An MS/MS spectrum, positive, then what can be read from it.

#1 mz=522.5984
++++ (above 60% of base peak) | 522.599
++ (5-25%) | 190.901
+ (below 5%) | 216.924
Tentative composition C36H76N+. This scan alone may not settle the call. It comes off at 11.6 min.

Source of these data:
MS platform: maXis
Run details: run type: blank
Project: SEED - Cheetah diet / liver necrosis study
Tags: cheetah, liver, diet, food, fecal
